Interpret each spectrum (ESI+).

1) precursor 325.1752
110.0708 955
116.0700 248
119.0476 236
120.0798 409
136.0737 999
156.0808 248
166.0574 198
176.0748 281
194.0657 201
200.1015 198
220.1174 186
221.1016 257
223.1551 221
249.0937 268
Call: Best ion formula, uncertain: C16H25N2O5+. This scan alone may not settle the call. RT = 155 s

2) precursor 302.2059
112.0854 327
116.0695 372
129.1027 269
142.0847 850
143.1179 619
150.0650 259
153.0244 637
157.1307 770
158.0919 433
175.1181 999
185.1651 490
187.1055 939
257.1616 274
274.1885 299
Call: Best ion formula, uncertain: C14H28N3O4+. This scan alone may not settle the call. RT = 152 s

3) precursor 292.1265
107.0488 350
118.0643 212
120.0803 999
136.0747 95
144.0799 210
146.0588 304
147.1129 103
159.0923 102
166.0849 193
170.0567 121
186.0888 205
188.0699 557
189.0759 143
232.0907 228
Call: Ion C14H18N3O4+, likely [M+H]+ of C14H17N3O4; structure open. This scan alone may not settle the call. RT = 107 s.
Peaks: 188.0699: C11H10NO2+ loss of C3H8N2O2; 170.0567: C8H10O4+•; 166.0849: C9H12NO2+ loss of C5H6N2O2; 146.0588: C9H8NO+ loss of C5H10N2O3; 144.0799: C10H10N+ loss of C4H8N2O4; 136.0747: C8H10NO+ loss of C6H8N2O3; 120.0803: C8H10N+ loss of C6H8N2O4; 118.0643: C8H8N+ loss of C6H10N2O4; 107.0488: C7H7O+ loss of C7H11N3O3
Ranked candidates for C14H17N3O4 [M+H]+: NC(CO)C(=O)NC(Cc1c[nH]c2ccccc12)C(=O)O: 0.18; not listed: 0.82

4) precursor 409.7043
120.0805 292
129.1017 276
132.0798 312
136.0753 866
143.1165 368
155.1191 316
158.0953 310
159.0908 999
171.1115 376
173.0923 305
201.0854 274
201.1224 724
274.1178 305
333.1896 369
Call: Low-mass fragments fit 159.0908 C10H11N2+, 158.0953 C11H12N+, 136.0753 C8H10NO+, 132.0798 C9H10N+, 120.0805 C8H10N+. Possible markers: 159.0908 (tryptophan immonium), 136.0753 (tyrosine immonium), 120.0805 (phenylalanine immonium). RT = 170 s

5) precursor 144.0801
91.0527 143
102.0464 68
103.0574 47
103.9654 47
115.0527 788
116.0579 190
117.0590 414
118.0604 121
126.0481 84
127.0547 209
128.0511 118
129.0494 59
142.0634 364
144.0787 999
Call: Composition C10H10N+; not identified further. This scan alone may not settle the call. RT = 83 s

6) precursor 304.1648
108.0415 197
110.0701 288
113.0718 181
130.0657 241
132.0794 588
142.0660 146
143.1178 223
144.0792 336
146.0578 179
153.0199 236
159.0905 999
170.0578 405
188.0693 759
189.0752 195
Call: Likely Val-trp, CC(C)C(N)C(=O)NC(Cc1c[nH]c2ccccc12)C(=O)O or a close isomer (C16H21N3O3, [M+H]+). Likely class: Carboxylic acids and derivatives. RT = 169 s.
Peaks: 188.0693: C11H10NO2+ loss of C5H12N2O; 159.0905: C10H11N2+ loss of C6H11NO3; 144.0792: C10H10N+ loss of C6H12N2O3; 143.1178: C7H15N2O+ loss of C9H7NO2; 132.0794: C9H10N+ loss of C7H12N2O3; 110.0701: C5H8N3+ loss of C11H14O3
Ranked candidates for C16H21N3O3 [M+H]+: Val-trp, CC(C)C(N)C(=O)NC(Cc1c[nH]c2ccccc12)C(=O)O: 0.31; tryptophylvaline, CC(C)C(NC(=O)C(N)Cc1c[nH]c2ccccc12)C(=O)O: 0.11; 2-(2-aminopentanoylamino)-3-(1H-indol-3-yl)propanoic acid, CCCC(N)C(=O)NC(Cc1c[nH]c2ccccc12)C(=O)O: 0.04; not listed: 0.54

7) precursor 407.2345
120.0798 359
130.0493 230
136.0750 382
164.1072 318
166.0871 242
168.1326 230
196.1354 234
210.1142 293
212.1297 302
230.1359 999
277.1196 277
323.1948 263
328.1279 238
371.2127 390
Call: Mass differences fit 2 H2O to 371.2127. Low-mass fragments fit 130.0493 C5H8NO3+, 120.0798 C8H10N+. Possible markers: 120.0798 (phenylalanine immonium). RT = 110 s

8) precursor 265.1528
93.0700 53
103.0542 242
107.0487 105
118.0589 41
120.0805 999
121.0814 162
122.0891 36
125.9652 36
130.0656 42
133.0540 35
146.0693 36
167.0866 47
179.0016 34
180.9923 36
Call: Ion C14H21N2O3+, likely [M+H]+ of C14H20N2O3; structure open. Likely class: Carboxylic acids and derivatives. RT = 106 s.
Peaks: 120.0805: C8H10N+ loss of C6H11NO3; 107.0487: C7H7O+ loss of C7H14N2O2; 103.0542: C8H7+ loss of C6H14N2O3; 93.0700: C7H9+ loss of C7H12N2O3

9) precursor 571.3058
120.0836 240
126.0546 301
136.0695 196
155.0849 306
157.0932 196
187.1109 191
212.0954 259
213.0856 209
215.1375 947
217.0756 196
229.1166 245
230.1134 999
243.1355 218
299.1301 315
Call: Ion C25H43N6O9+, likely [M+H]+ of C25H42N6O9; structure open. This scan alone may not settle the call. RT = 163 s.
Peaks: 229.1166: C10H17N2O4+; 215.1375: C10H19N2O3+; 213.0856: C9H13N2O4+; 187.1109: C13H15O+; 155.0849: C12H11+; 126.0546: C6H8NO2+
Ranked candidates for C25H42N6O9 [M+H]+: CCC(C)C(NC(=O)C(N)CCC(=O)O)C(=O)NC(C(=O)N1CCCC1C(=O)NC(CC(N)=O)C(=O)O)C(C)C: 0.40; not listed: 0.60

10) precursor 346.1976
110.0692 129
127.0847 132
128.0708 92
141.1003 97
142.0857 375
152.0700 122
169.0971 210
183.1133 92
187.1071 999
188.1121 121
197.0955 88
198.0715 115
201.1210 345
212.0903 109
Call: Best ion formula, uncertain: C15H28N3O6+. RT = 161 s.
Peaks: 212.0903: C10H14NO4+ loss of C5H14N2O2; 201.1210: C9H17N2O3+ loss of C6H11NO3; 198.0715: C4H12N3O6+ loss of C11H16; 197.0955: C14H13O+ loss of CH15N3O5; 187.1071: C8H15N2O3+ loss of C7H13NO3; 169.0971: C8H13N2O2+ loss of C7H15NO4; 152.0700: C8H10NO2+ loss of C7H18N2O4; 142.0857: C7H12NO2+; 128.0708: C6H10NO2+
Ranked candidates for C15H27N3O6 [M+H]+: Val-Asp-Ile, CCC(C)C(NC(=O)C(CC(=O)O)NC(=O)C(N)C(C)C)C(=O)O: 0.21; Leu-Asp-Val, CC(C)CC(N)C(=O)NC(CC(=O)O)C(=O)NC(C(=O)O)C(C)C: 0.04; Asp-Val-Leu, CC(C)CC(NC(=O)C(NC(=O)C(N)CC(=O)O)C(C)C)C(=O)O: 0.03; not listed: 0.72

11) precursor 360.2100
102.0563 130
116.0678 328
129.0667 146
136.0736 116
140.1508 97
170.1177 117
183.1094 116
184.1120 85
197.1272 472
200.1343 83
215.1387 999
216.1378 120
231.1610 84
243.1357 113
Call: Best ion formula, uncertain: C16H30N3O6+. This scan alone may not settle the call. RT = 122 s.
Peaks: 243.1357: C14H17N3O+•; 216.1378: C14H18NO+ loss of C2H12N2O5; 215.1387: C10H19N2O3+ loss of C6H11NO3; 197.1272: C10H17N2O2+ loss of C6H13NO4; 184.1120: C13H14N+ loss of C3H16N2O6; 170.1177: C9H16NO2+ loss of C7H14N2O4

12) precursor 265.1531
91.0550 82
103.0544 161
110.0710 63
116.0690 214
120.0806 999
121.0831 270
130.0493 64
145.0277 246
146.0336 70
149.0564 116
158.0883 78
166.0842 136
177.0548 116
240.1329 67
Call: Ion C14H21N2O3+, likely [M+H]+ of C14H20N2O3; structure open. This scan alone may not settle the call. RT = 136 s.
Peaks: 177.0548: C10H9O3+ loss of C4H12N2; 166.0842: C9H12NO2+ loss of C5H9NO; 145.0277: C9H5O2+ loss of C5H16N2O; 130.0493: C5H8NO3+ loss of C9H13N; 120.0806: C8H10N+ loss of C6H11NO3; 116.0690: C5H10NO2+ loss of C9H11NO; 103.0544: C8H7+ loss of C6H14N2O3

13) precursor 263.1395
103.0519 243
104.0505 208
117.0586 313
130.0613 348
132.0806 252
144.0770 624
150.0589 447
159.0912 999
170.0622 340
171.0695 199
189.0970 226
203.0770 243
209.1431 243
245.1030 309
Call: Best ion formula, uncertain: C14H19N2O3+. This scan alone may not settle the call. Some main peaks are unassigned, so the spectrum may be mixed. RT = 79 s

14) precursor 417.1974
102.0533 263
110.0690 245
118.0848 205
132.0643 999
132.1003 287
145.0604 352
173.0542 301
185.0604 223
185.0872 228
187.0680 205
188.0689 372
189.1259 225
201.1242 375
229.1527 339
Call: Best ion formula, uncertain: C17H29N4O8+. RT = 70 s.
Peaks: 229.1527: C11H21N2O3+ loss of C6H8N2O5; 201.1242: C12H15N3+•; 189.1259: C13H17O+; 188.0689: C11H10NO2+; 173.0542: C6H9N2O4+; 145.0604: C5H9N2O3+; 132.1003: C6H14NO2+; 132.0643: C5H10NO3+; 118.0848: C5H12NO2+
Ranked candidates for C17H28N4O8 [M+H]+: CCC(C)C(NC(=O)C(CC(=O)O)NC(=O)CN)C(=O)N1CC(O)CC1C(=O)O (in silico): 0.12; not listed: 0.88

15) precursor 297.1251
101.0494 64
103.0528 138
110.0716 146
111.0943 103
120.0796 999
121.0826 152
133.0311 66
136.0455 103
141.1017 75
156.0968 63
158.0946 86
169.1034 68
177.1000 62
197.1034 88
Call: Best ion formula, uncertain: C14H21N2O3S+. RT = 161 s.
Peaks: 169.1034: C10H17S+ loss of C4H4N2O3; 158.0946: C11H12N+ loss of C3H9NO3S; 141.1017: C7H13N2O+ loss of C7H8O2S; 133.0311: C5H9O2S+ loss of C9H12N2O; 120.0796: C8H10N+ loss of C6H11NO3S; 103.0528: C8H7+ loss of C6H14N2O3S

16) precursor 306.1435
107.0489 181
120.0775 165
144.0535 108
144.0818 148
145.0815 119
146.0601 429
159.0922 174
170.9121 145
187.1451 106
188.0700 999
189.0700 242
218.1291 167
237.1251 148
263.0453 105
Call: Best ion formula, uncertain: C15H20N3O4+. RT = 115 s.
Peaks: 218.1291: C14H18O2+•; 188.0700: C11H10NO2+ loss of C4H10N2O2; 146.0601: C9H8NO+ loss of C6H12N2O3; 107.0489: C7H7O+ loss of C8H13N3O3
Ranked candidates for C15H19N3O4 [M+H]+: Thr-Trp, CC(O)C(N)C(=O)NC(Cc1c[nH]c2ccccc12)C(=O)O: 0.15; not listed: 0.85

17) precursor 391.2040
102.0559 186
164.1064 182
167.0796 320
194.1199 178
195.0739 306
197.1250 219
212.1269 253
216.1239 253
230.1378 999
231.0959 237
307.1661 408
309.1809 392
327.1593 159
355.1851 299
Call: Ion C17H31N2O8+, likely [M+H]+ of C17H30N2O8; structure open. Likely class: Carboxylic acids and derivatives. This scan alone may not settle the call. RT = 87 s.
Peaks: 355.1851: C17H27N2O6+ loss of 2 H2O; 309.1809: C16H25N2O4+ loss of CH6O4; 231.0959: C9H15N2O5+ loss of C8H16O3; 230.1378: C11H20NO4+ loss of C6H11NO4; 212.1269: C11H18NO3+ loss of C6H13NO5; 167.0796: C8H11N2O2+; 164.1064: C10H14NO+
Ranked candidates for C17H30N2O8 [M+H]+: CC(C)CC(NCC(=O)C(O)C(O)C(O)CO)C(=O)N1CCCC1C(=O)O (in silico): 0.10; CCC(C)C(NCC(=O)C(O)C(O)C(O)CO)C(=O)N1CCCC1C(=O)O (in silico): 0.03; not listed: 0.87

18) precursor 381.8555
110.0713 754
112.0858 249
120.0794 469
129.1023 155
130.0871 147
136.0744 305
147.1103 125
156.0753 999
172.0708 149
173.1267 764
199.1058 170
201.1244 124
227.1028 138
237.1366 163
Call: Low-mass fragments fit 156.0753 C6H10N3O2+, 129.1023 C6H13N2O+, 120.0794 C8H10N+, 112.0858 C5H10N3+. Possible markers: 120.0794 (phenylalanine immonium). RT = 165 s

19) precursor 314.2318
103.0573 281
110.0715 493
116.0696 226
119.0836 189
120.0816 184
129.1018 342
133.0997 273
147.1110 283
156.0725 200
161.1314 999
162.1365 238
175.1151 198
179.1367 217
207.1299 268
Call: Best ion formula, uncertain: C17H32NO4+. Some main peaks are unassigned, so the spectrum may be mixed. RT = 157 s

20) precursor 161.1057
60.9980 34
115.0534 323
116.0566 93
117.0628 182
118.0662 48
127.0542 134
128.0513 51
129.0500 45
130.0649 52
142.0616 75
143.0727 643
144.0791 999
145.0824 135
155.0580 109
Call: Mass differences fit NH3 to 144.0791. Low-mass fragments fit 130.0649 C9H8N+, 115.0534 C9H7+. RT = 79 s

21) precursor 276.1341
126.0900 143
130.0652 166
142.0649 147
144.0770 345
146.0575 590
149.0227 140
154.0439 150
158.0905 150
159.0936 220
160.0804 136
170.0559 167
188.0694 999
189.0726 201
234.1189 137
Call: Best ion formula, uncertain: C14H18N3O3+. Likely class: Carboxylic acids and derivatives. RT = 122 s.
Peaks: 188.0694: C11H10NO2+ loss of C3H8N2O; 170.0559: C6H8N3O3+ loss of C8H10; 158.0905: C6H12N3O2+ loss of C8H6O; 149.0227: C8H5O3+ loss of C6H13N3; 142.0649: C10H8N+ loss of C4H10N2O3; 130.0652: C9H8N+ loss of C5H10N2O3; 126.0900: C7H12NO+ loss of C7H6N2O2
Ranked candidates for C14H17N3O3 [M+H]+: Alanyl-tryptophan, CC(N)C(=O)NC(Cc1c[nH]c2ccccc12)C(=O)O: 0.37; CNCC(=O)NC(Cc1c[nH]c2ccccc12)C(=O)O: 0.06; tryptophylalanine, CC(NC(=O)C(N)Cc1c[nH]c2ccccc12)C(=O)O: 0.05; not listed: 0.52

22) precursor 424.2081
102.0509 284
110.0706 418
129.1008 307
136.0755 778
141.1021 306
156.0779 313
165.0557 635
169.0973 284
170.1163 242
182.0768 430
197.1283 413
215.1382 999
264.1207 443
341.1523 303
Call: Ion C20H30N3O7+, likely [M+H]+ of C20H29N3O7; structure open. This scan alone may not settle the call. RT = 171 s.
Peaks: 264.1207: C14H18NO4+ loss of C6H12N2O3; 215.1382: C10H19N2O3+; 197.1283: C10H17N2O2+; 182.0768: C4H12N3O5+; 170.1163: C9H16NO2+; 169.0973: C8H13N2O2+; 165.0557: C12H7N+•; 141.1021: C7H13N2O+; 136.0755: C8H10NO+; 129.1008: C6H13N2O+; 110.0706: C5H8N3+
Ranked candidates for C20H29N3O7 [M+H]+: Glu-Leu-Tyr, CC(C)CC(NC(=O)C(N)CCC(=O)O)C(=O)NC(Cc1ccc(O)cc1)C(=O)O: 0.25; Leu-Glu-Tyr, CC(C)CC(N)C(=O)NC(CCC(=O)O)C(=O)NC(Cc1ccc(O)cc1)C(=O)O: 0.10; Ile-Glu-Tyr, CCC(C)C(N)C(=O)NC(CCC(=O)O)C(=O)NC(Cc1ccc(O)cc1)C(=O)O: 0.05; Glu-Ile-Tyr, CCC(C)C(NC(=O)C(N)CCC(=O)O)C(=O)NC(Cc1ccc(O)cc1)C(=O)O: 0.04; not listed: 0.56

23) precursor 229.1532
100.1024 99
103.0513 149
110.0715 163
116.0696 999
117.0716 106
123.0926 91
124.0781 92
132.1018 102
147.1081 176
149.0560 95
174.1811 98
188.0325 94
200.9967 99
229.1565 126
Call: Ion C11H21N2O3+, likely [M+H]+ of C11H20N2O3; structure open. This scan alone may not settle the call. RT = 79 s.
Peaks: 132.1018: C6H14NO2+ loss of C5H7NO; 116.0696: C5H10NO2+ loss of C6H11NO

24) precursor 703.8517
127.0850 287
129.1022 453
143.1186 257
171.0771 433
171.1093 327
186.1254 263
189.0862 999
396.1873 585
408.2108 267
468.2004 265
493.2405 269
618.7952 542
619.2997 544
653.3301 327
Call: Low-mass fragments fit 129.1022 C6H13N2O+. RT = 168 s

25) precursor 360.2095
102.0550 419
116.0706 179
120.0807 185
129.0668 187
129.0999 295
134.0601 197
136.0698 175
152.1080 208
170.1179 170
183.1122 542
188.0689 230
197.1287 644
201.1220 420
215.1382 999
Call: Best ion formula, uncertain: C16H30N3O6+. This scan alone may not settle the call. RT = 153 s.
Peaks: 215.1382: C10H19N2O3+ loss of C6H11NO3; 201.1220: C9H17N2O3+ loss of C7H13NO3; 197.1287: C10H17N2O2+ loss of C6H13NO4; 188.0689: C11H10NO2+ loss of C5H20N2O4; 183.1122: C9H15N2O2+ loss of C7H15NO4; 134.0601: C8H8NO+; 120.0807: C8H10N+; 116.0706: C5H10NO2+; 102.0550: C4H8NO2+
Ranked candidates for C16H29N3O6 [M+H]+: Leu-Glu-Val, CC(C)CC(N)C(=O)NC(CCC(=O)O)C(=O)NC(C(=O)O)C(C)C: 0.10; Val-Glu-Ile, CCC(C)C(NC(=O)C(CCC(=O)O)NC(=O)C(N)C(C)C)C(=O)O: 0.06; Glu-Val-Leu, CC(C)CC(NC(=O)C(NC(=O)C(N)CCC(=O)O)C(C)C)C(=O)O: 0.05; Ile-Glu-Val, CCC(C)C(N)C(=O)NC(CCC(=O)O)C(=O)NC(C(=O)O)C(C)C: 0.05; not listed: 0.74

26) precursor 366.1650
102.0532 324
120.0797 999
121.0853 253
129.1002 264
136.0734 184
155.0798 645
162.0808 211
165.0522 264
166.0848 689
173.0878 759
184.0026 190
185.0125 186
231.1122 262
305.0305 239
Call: Ion C17H24N3O6+, likely [M+H]+ of C17H23N3O6; structure open. RT = 121 s.
Peaks: 231.1122: C13H15N2O2+ loss of C4H9NO4; 166.0848: C9H12NO2+; 165.0522: C7H7N3O2+•; 155.0798: C7H11N2O2+; 120.0797: C8H10N+
Ranked candidates for C17H23N3O6 [M+H]+: Glu-Ala-Phe, CC(NC(=O)C(N)CCC(=O)O)C(=O)NC(Cc1ccccc1)C(=O)O: 0.30; Ala-Glu-Phe, CC(N)C(=O)NC(CCC(=O)O)C(=O)NC(Cc1ccccc1)C(=O)O: 0.14; not listed: 0.56

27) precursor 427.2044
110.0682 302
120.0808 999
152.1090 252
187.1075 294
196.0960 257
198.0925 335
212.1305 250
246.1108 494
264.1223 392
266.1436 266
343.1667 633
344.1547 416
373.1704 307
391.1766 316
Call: Best ion formula, uncertain: C20H31N2O8+. This scan alone may not settle the call. RT = 103 s

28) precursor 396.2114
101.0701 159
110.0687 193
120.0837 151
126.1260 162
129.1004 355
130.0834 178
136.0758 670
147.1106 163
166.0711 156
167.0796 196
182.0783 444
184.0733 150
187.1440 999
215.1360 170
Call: Best ion formula, uncertain: C19H30N3O6+. RT = 166 s.
Peaks: 187.1440: C9H19N2O2+; 167.0796: C8H11N2O2+; 166.0711: C5H12NO5+; 136.0758: C8H10NO+; 129.1004: C6H13N2O+; 126.1260: C8H16N+; 101.0701: C4H9N2O+

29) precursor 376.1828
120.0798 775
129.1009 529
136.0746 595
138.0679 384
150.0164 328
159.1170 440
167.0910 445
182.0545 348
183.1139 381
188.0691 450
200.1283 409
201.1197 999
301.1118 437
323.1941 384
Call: Low-mass fragments fit 159.1170 C12H15+, 120.0798 C8H10N+. Possible markers: 120.0798 (phenylalanine immonium). RT = 168 s

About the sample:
Listed for the study as a whole: Homo sapiens, Rattus norvegicus
Mass spectrometer: maXis
Preparation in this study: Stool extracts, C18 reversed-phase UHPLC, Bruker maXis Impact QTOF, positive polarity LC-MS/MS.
Material: stool
Method: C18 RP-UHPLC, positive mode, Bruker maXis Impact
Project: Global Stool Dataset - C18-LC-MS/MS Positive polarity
Tags: Stool
